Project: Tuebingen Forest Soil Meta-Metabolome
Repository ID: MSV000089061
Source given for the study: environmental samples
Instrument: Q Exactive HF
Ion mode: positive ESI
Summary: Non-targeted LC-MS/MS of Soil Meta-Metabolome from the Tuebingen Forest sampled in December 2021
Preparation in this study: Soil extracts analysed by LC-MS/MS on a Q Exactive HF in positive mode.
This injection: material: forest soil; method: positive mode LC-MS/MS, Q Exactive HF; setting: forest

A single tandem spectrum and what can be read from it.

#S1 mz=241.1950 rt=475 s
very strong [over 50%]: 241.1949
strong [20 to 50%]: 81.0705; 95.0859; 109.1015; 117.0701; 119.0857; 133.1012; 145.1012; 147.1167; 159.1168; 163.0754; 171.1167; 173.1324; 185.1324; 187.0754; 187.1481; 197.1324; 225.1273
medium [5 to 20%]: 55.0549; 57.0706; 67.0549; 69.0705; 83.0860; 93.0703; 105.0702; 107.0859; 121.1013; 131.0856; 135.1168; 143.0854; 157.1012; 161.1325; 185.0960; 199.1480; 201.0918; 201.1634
Best ion formula, uncertain: C18H25+.
Peaks: 55.0549 C4H7+; 57.0706 C4H9+; 67.0549 C5H7+; 69.0705 C5H9+; 81.0705 C6H9+; 83.0860 C6H11+; 93.0703 C7H9+; 95.0859 C7H11+; 105.0702 C8H9+; 107.0859 C8H11+; 109.1015 C8H13+; 117.0701 C9H9+; 119.0857 C9H11+; 143.0854 C11H11+ (loss of C7H14); 157.1012 C12H13+ (loss of C6H12); 161.1325 C12H17+ (loss of C6H8); 171.1167 C13H15+ (loss of C5H10); 185.1324 C14H17+ (loss of C4H8); 187.1481 C14H19+ (loss of C4H6); 197.1324 C15H17+ (loss of C3H8); 199.1480 C15H19+ (loss of C3H6); 201.1634 C15H21+ (loss of C3H4); 241.1949 precursor
